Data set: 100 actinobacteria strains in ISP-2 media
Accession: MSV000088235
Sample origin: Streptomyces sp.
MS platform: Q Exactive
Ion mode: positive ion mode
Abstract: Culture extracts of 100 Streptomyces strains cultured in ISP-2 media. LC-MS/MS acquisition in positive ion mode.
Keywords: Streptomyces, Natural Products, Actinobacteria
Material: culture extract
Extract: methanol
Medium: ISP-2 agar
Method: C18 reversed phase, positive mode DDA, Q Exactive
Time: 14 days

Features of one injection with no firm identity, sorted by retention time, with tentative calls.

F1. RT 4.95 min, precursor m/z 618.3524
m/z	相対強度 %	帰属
100.0395	2
109.0651	2
127.0756	2
168.1022	8	C9H14NO2+
185.1289	21	C9H17N2O2+
186.1129	6	C9H16NO3+
194.1543	5	C12H20NO+
203.1393	2
211.1809	7	C12H23N2O+
212.1648	5	C12H22NO2+
293.1865	34	C16H25N2O3+
294.1897	3
308.1610	6	C15H22N3O4+
311.1612	3
311.1971	100	C16H27N2O4+
312.2006	9
374.1724	2
390.1668	7	C19H24N3O6+
Annotation: Tentative composition C31H48N5O8+. (p = 0.51)

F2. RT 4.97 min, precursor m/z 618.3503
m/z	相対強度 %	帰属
109.0650	2
127.0755	2
168.1022	8	C9H14NO2+
185.1288	20	C9H17N2O2+
186.1129	5	C9H16NO3+
194.1542	3
203.1391	2
211.1082	2
211.1809	5	C12H23N2O+
212.1648	6	C12H22NO2+
293.1865	32	C16H25N2O3+
294.1896	3
308.1611	6	C15H22N3O4+
311.1613	3
311.1971	100	C16H27N2O4+
312.2005	10
374.1718	2
390.1667	8	C19H24N3O6+
Annotation: Tentative composition C31H48N5O8+. (p = 0.51)

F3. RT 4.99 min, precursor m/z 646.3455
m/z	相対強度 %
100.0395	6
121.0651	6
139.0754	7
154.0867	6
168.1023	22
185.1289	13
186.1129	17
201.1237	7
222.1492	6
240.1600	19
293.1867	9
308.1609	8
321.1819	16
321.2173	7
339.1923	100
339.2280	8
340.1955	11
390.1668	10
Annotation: Small ions: 154.0867 C8H12NO2+, 121.0651 C8H9O+, 100.0395 C4H6NO2+. Formula: undetermined. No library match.

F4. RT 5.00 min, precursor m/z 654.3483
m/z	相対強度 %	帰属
127.0756	1	C7H11O2+
265.1892	4	C13H26N2NaO2+
365.2059	3
624.3384	11	C31H47N5NaO7+
625.3414	2
654.3490	100	C32H49N5NaO8+ (precursor)
Annotation: Tentative composition C32H49N5NaO8+. (p = 0.57)

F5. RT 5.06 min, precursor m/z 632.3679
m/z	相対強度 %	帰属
123.0807	6	C8H11O+
168.1023	11	C9H14NO2+
171.1133	2
185.1288	24	C9H17N2O2+
186.1129	4	C9H16NO3+
203.1394	4
208.1700	5	C13H22NO+
225.1967	4	C13H25N2O+
226.1806	9	C13H24NO2+
307.2022	59	C17H27N2O3+
308.1610	10	C15H22N3O4+
308.2053	5
325.1764	5	C16H25N2O5+
325.2129	100	C17H29N2O4+
326.2164	10
374.1716	4
375.1759	2
390.1667	8	C19H24N3O6+
Annotation: Tentative composition C32H50N5O8+. A better scan would help confirm this. (p = 0.64).
Ranked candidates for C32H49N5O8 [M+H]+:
0.08 Phototemtide B, CCCC1CC(=O)NCC(=O)NC(C(C)C)C(=O)NC(Cc2ccccc2)C(=O)NC(C(C)O)C(=O)NC(C(C)CC)C(=O)O1
0.03 CC(C)CC(NC(=O)C(NO)C(C)C)C(=O)NC(Cc1ccccc1)C(=O)C(=O)C=CC(CCC(N)=O)NC(=O)OC(C)(C)C
0.89 not listed

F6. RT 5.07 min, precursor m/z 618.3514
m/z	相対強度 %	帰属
109.0649	3
123.0805	2
127.0756	2
168.1022	9	C9H14NO2+
185.1288	21	C9H17N2O2+
186.1129	7	C9H16NO3+
194.1539	4
203.1394	2
211.1811	6	C12H23N2O+
212.1650	6	C12H22NO2+
293.1865	35	C16H25N2O3+
294.1903	4
308.1612	7	C15H22N3O4+
311.1598	4	C15H23N2O5+
311.1970	100	C16H27N2O4+
312.2002	10
374.1730	2
390.1665	10	C19H24N3O6+
Annotation: Tentative composition C31H48N5O8+. (p = 0.51)

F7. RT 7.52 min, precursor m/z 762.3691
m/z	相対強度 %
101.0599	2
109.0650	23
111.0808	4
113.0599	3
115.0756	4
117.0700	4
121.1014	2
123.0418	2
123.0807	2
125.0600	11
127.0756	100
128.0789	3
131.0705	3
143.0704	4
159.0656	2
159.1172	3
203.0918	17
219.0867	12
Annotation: Small ions: 127.0756 C7H11O2+, 125.0600 C7H9O2+, 109.0650 C7H9O+. Formula: undetermined. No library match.

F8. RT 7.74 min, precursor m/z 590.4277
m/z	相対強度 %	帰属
113.0600	6	C6H9O2+
121.0651	17	C8H9O+
123.0418	6
123.0807	9	C8H11O+
131.0706	7	C6H11O3+
133.0862	100
147.0808	11	C10H11O+
149.0966	9	C10H13O+
165.0914	31	C10H13O2+
177.1125	24
191.1072	8	C12H15O2+
209.1176	16	C12H17O3+
247.2061	27	C17H27O+
273.2217	6	C19H29O+
291.2324	65	C19H31O2+
292.2359	6
335.2587	9
447.2596	7	C22H39O9+
Annotation: Tentatively CCCCCCCCCc1ccc(OCCOCCOCCOCCOCCOCCOCCOCCO)cc1 or a related isomer (C31H56O9, [M+NH4]+). (p = 0.52).
Ranked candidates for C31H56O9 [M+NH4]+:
0.32 CCCCCCCCCc1ccc(OCCOCCOCCOCCOCCOCCOCCOCCO)cc1
0.06 CCCCCCC(C)(C)c1ccc(OCCOCCOCCOCCOCCOCCOCCOCCO)cc1
0.04 CCC(C)CCC(CC)c1ccc(OCCOCCOCCOCCOCCOCCOCCOCCO)cc1
0.04 CCCCC(CCCC)c1ccc(OCCOCCOCCOCCOCCOCCOCCOCCO)cc1
0.03 CCCCCC(C)(CC)c1ccc(OCCOCCOCCOCCOCCOCCOCCOCCO)cc1
0.51 not listed

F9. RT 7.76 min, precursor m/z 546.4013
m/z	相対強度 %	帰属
101.0600	5	C5H9O2+
113.0600	9	C6H9O2+
121.0651	32	C8H9O+
123.0807	13	C8H11O+
131.0706	5	C6H11O3+
133.0862	100
147.0807	9	C10H11O+
149.0965	7	C10H13O+
165.0915	45	C10H13O2+
167.1067	5	C10H15O2+
177.1125	26
191.1071	6	C12H15O2+
209.1176	21	C12H17O3+
247.2061	26	C17H27O+
291.2324	62	C19H31O2+
292.2358	7
403.2333	17	C20H35O8+
529.3736	6	C29H53O8+
Annotation: Tentatively CCCCCCCCCc1ccc(OCCOCCOCCOCCOCCOCCOCCO)cc1 or a related isomer (C29H52O8, [M+NH4]+). (p = 0.51).
Ranked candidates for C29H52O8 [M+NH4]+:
0.21 CCCCCCCCCc1ccc(OCCOCCOCCOCCOCCOCCOCCO)cc1
0.17 CCCCCCC(C)(C)c1ccc(OCCOCCOCCOCCOCCOCCOCCO)cc1
0.62 not listed

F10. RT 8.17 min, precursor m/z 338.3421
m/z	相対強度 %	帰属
109.1015	60	C8H13+
111.0807	30	C7H11O+
111.1170	38	C8H15+
114.0915	32	C6H12NO+
121.1014	52	C9H13+
123.0418	24
123.1169	42	C9H15+
135.1172	58	C10H15+
137.0576	20
139.1119	20	C9H15O+
149.1328	52	C11H17+
151.1484	28	C11H19+
163.1485	31	C12H19+
209.0788	67
297.1315	23
303.3052	72	C22H39+
321.3162	58	C22H41O+
338.3422	100	C22H44NO+ (precursor)
Annotation: A weak lead: FA 22:1 amide, C22H43NO, [M+H]+. (p = 0.58)

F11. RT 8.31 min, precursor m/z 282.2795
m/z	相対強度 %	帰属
100.0758	11	C5H10NO+
107.0857	10	C8H11+
109.1014	25	C8H13+
111.0806	15	C7H11O+
111.1171	26	C8H15+
114.0916	17	C6H12NO+
121.1014	23	C9H13+
123.0806	12	C8H11O+
123.1170	12	C9H15+
125.0964	12	C8H13O+
128.1071	14	C7H14NO+
135.1170	29	C10H15+
149.1329	27	C11H17+
163.1485	15
191.1797	11
247.2425	68	C18H31+
265.2530	45	C18H33O+
282.2797	100	C18H36NO+ (precursor)
Annotation: A weak lead: FA 18:1 amide, C18H35NO, [M+H]+. (p = 0.52)

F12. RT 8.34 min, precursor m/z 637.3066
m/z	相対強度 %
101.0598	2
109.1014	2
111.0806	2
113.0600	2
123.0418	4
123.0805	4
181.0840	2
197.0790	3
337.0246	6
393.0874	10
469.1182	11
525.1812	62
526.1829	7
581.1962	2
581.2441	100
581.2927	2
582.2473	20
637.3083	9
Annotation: Neutral losses: C4H8 to 581.2441. Formula candidates: C27H50NaO15+ (score 0.13, explains 90%). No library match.

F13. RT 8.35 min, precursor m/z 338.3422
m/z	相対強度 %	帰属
109.1014	33	C8H13+
111.0805	17	C7H11O+
111.1170	33	C8H15+
114.0916	19	C6H12NO+
121.1013	35	C9H13+
123.0806	13	C8H11O+
123.1170	24	C9H15+
128.1071	18	C7H14NO+
135.1170	31	C10H15+
137.1327	13	C10H17+
139.1118	12	C9H15O+
149.1328	30	C11H17+
163.1483	16	C12H19+
209.0787	41
223.0941	13
303.3050	56	C22H39+
321.3158	54	C22H41O+
338.3424	100	C22H44NO+ (precursor)
Annotation: A weak lead: FA 22:1 amide, C22H43NO, [M+H]+. (p = 0.57)

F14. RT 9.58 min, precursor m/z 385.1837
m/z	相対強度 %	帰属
121.0627	13	C6H10NaO+
123.0419	54	C5H8NaO2+
125.0212	19	C4H6NaO3+
137.0576	40	C6H10NaO2+
138.0653	8
165.0525	7	C7H10NaO3+
179.1046	8	C9H16NaO2+
181.0840	17	C8H14NaO3+
183.0633	23	C7H12NaO4+
195.0993	8	C9H16NaO3+
197.0788	16	C8H14NaO4+
223.0942	7	C10H16NaO4+
237.1099	9	C11H18NaO4+
253.1056	6	C11H18NaO5+
255.1208	100	C11H20NaO5+
256.1240	6
311.1471	10	C14H24NaO6+
385.1844	48	C17H30NaO8+ (precursor)
Annotation: Tentative composition C17H30NaO8+. (p = 0.60)

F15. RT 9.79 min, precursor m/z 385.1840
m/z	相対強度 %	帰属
121.0625	11	C6H10NaO+
123.0419	50	C5H8NaO2+
125.0213	10	C4H6NaO3+
137.0576	55	C6H10NaO2+
177.0887	7	C9H14NaO2+
179.0685	8	C8H12NaO3+
179.1048	8	C9H16NaO2+
181.0839	15	C8H14NaO3+
183.0634	26	C7H12NaO4+
193.0839	11	C9H14NaO3+
197.0790	22	C8H14NaO4+
237.1098	7	C11H18NaO4+
255.1210	100	C11H20NaO5+
311.1467	13	C14H24NaO6+
314.6616	8
314.6784	11
314.6966	10
385.1842	53	C17H30NaO8+ (precursor)
Annotation: Tentative composition C17H30NaO8+. (p = 0.60)

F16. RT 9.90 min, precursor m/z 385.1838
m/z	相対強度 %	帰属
121.0629	11	C6H10NaO+
123.0419	58	C5H8NaO2+
125.0212	12	C4H6NaO3+
137.0576	43	C6H10NaO2+
138.0654	10
165.0526	8	C7H10NaO3+
179.0681	7	C8H12NaO3+
179.1045	9	C9H16NaO2+
181.0840	24	C8H14NaO3+
183.0630	25	C7H12NaO4+
195.0997	7	C9H16NaO3+
197.0787	15	C8H14NaO4+
237.1100	7	C11H18NaO4+
253.1051	8	C11H18NaO5+
255.1209	100	C11H20NaO5+
256.1241	7
311.1469	7	C14H24NaO6+
385.1843	50	C17H30NaO8+ (precursor)
Annotation: Tentative composition C17H30NaO8+. (p = 0.60)

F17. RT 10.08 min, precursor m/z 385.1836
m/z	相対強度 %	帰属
121.0625	15	C6H10NaO+
123.0418	51	C5H8NaO2+
125.0210	9	C4H6NaO3+
137.0575	47	C6H10NaO2+
138.0651	10
164.0809	8
179.0679	6	C8H12NaO3+
179.1045	8	C9H16NaO2+
181.0839	22	C8H14NaO3+
183.0630	29	C7H12NaO4+
195.0994	10	C9H16NaO3+
197.0787	24	C8H14NaO4+
237.1099	11	C11H18NaO4+
253.1052	7	C11H18NaO5+
255.1208	100	C11H20NaO5+
256.1237	8
311.1466	14	C14H24NaO6+
385.1842	50	C17H30NaO8+ (precursor)
Annotation: Tentative composition C17H30NaO8+. (p = 0.60)

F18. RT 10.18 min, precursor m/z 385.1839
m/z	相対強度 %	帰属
121.0626	10	C6H10NaO+
123.0419	54	C5H8NaO2+
125.0211	6	C4H6NaO3+
137.0576	44	C6H10NaO2+
138.0655	7
164.0815	6
165.0526	8	C7H10NaO3+
179.0679	7	C8H12NaO3+
181.0840	22	C8H14NaO3+
183.0632	22	C7H12NaO4+
197.0790	20	C8H14NaO4+
223.0948	7	C10H16NaO4+
237.1105	9	C11H18NaO4+
253.1057	6	C11H18NaO5+
255.1209	100	C11H20NaO5+
256.1237	6
311.1469	13	C14H24NaO6+
385.1843	39	C17H30NaO8+ (precursor)
Annotation: Tentative composition C17H30NaO8+. (p = 0.60)

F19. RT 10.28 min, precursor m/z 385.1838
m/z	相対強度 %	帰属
121.0624	9	C6H10NaO+
123.0419	60	C5H8NaO2+
125.0212	14	C4H6NaO3+
137.0576	39	C6H10NaO2+
138.0654	11
165.0526	6	C7H10NaO3+
179.0680	5	C8H12NaO3+
179.1048	7	C9H16NaO2+
181.0840	18	C8H14NaO3+
183.0634	32	C7H12NaO4+
195.0997	8	C9H16NaO3+
197.0787	19	C8H14NaO4+
223.0941	6	C10H16NaO4+
253.1057	8	C11H18NaO5+
255.1209	100	C11H20NaO5+
256.1244	10
311.1469	11	C14H24NaO6+
385.1841	48	C17H30NaO8+ (precursor)
Annotation: Tentative composition C17H30NaO8+. (p = 0.60)

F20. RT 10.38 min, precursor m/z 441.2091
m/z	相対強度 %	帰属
121.0625	12	C6H10NaO+
123.0418	100	C5H8NaO2+
137.0575	54	C6H10NaO2+
165.0526	10	C7H10NaO3+
177.0887	11	C9H14NaO2+
179.0680	19	C8H12NaO3+
181.0837	20	C8H14NaO3+
193.0836	18	C9H14NaO3+
195.0993	23	C9H16NaO3+
197.0783	16	C8H14NaO4+
209.0784	13	C9H14NaO4+
237.1098	32	C11H18NaO4+
251.1254	16	C12H20NaO4+
253.1049	12	C11H18NaO5+
255.1204	14	C11H20NaO5+
311.1465	27	C14H24NaO6+
367.1731	10
441.2105	48	C20H34NaO9+ (precursor)
Annotation: Ion C20H34NaO9+, likely [M+Na]+ of C20H34O9; structure open. (p = 0.84)

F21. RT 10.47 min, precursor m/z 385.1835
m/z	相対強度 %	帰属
121.0626	10	C6H10NaO+
123.0419	54	C5H8NaO2+
125.0213	12	C4H6NaO3+
137.0576	41	C6H10NaO2+
138.0654	8
164.0810	6
179.0679	7	C8H12NaO3+
179.1043	8	C9H16NaO2+
181.0839	25	C8H14NaO3+
183.0633	25	C7H12NaO4+
195.0997	6	C9H16NaO3+
197.0787	23	C8H14NaO4+
237.1110	10	C11H18NaO4+
253.1049	9	C11H18NaO5+
255.1208	100	C11H20NaO5+
256.1244	7
311.1473	12
385.1835	50	C17H30NaO8+ (precursor)
Annotation: Tentative composition C17H30NaO8+. (p = 0.60)

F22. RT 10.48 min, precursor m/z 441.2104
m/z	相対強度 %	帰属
121.0626	22	C6H10NaO+
123.0419	100	C5H8NaO2+
137.0575	51	C6H10NaO2+
165.0526	13	C7H10NaO3+
177.0888	13	C9H14NaO2+
179.0684	12	C8H12NaO3+
181.0837	28	C8H14NaO3+
193.0840	15	C9H14NaO3+
195.0992	18	C9H16NaO3+
197.0784	22	C8H14NaO4+
237.1100	31	C11H18NaO4+
239.0892	12	C10H16NaO5+
251.1257	16	C12H20NaO4+
253.1048	22	C11H18NaO5+
255.1208	16	C11H20NaO5+
267.1211	13	C12H20NaO5+
311.1475	36
441.2100	51	C20H34NaO9+ (precursor)
Annotation: Ion C20H34NaO9+, likely [M+Na]+ of C20H34O9; structure open. (p = 0.84)

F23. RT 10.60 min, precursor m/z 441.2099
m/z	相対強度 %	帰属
121.0625	17	C6H10NaO+
123.0419	100	C5H8NaO2+
137.0576	46	C6H10NaO2+
177.0885	12	C9H14NaO2+
179.0682	21	C8H12NaO3+
181.0838	36	C8H14NaO3+
193.0836	22	C9H14NaO3+
195.0996	21	C9H16NaO3+
197.0787	26	C8H14NaO4+
209.0789	12	C9H14NaO4+
237.1104	39	C11H18NaO4+
251.1259	23	C12H20NaO4+
253.1051	17	C11H18NaO5+
255.1205	15	C11H20NaO5+
309.1313	11	C14H22NaO6+
311.1470	34	C14H24NaO6+
353.1954	12
441.2100	49	C20H34NaO9+ (precursor)
Annotation: Ion C20H34NaO9+, likely [M+Na]+ of C20H34O9; structure open. (p = 0.85)

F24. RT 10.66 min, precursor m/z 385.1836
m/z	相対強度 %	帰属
121.0627	12	C6H10NaO+
123.0418	58	C5H8NaO2+
125.0212	10	C4H6NaO3+
137.0576	43	C6H10NaO2+
138.0655	9
164.0812	5
179.0683	8	C8H12NaO3+
179.1047	7	C9H16NaO2+
181.0838	23	C8H14NaO3+
183.0632	29	C7H12NaO4+
195.0997	9	C9H16NaO3+
197.0789	23	C8H14NaO4+
223.0946	6	C10H16NaO4+
237.1097	8	C11H18NaO4+
253.1054	5	C11H18NaO5+
255.1208	100	C11H20NaO5+
311.1471	12	C14H24NaO6+
385.1842	51	C17H30NaO8+ (precursor)
Annotation: Tentative composition C17H30NaO8+. (p = 0.60)

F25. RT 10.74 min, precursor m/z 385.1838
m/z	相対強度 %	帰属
121.0625	16	C6H10NaO+
123.0419	62	C5H8NaO2+
125.0212	9	C4H6NaO3+
137.0576	49	C6H10NaO2+
179.0683	10	C8H12NaO3+
179.1044	11	C9H16NaO2+
181.0839	22	C8H14NaO3+
183.0633	24	C7H12NaO4+
195.0997	9	C9H16NaO3+
197.0789	22	C8H14NaO4+
209.0791	8	C9H14NaO4+
237.1103	11	C11H18NaO4+
253.1055	10	C11H18NaO5+
255.1208	100	C11H20NaO5+
256.1239	7
311.1472	16	C14H24NaO6+
343.2226	8
385.1839	49	C17H30NaO8+ (precursor)
Annotation: Tentative composition C17H30NaO8+. (p = 0.60)

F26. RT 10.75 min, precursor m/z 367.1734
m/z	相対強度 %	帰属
121.0625	15	C6H10NaO+
123.0419	99	C5H8NaO2+
137.0576	69	C6H10NaO2+
158.9645	12
177.0891	11	C9H14NaO2+
179.0684	29	C8H12NaO3+
181.0837	21	C8H14NaO3+
191.0294	20
193.0840	23	C9H14NaO3+
209.0790	15	C9H14NaO4+
237.1102	68	C11H18NaO4+
253.1053	11	C11H18NaO5+
293.1365	15	C14H22NaO5+
307.1524	13	C15H24NaO5+
309.1682	10
325.1631	17	C15H26NaO6+
327.1422	10
367.1738	100	C17H28NaO7+ (precursor)
Annotation: Ion C17H28NaO7+, likely [M+Na]+ of C17H28O7; structure open. (p = 0.83)
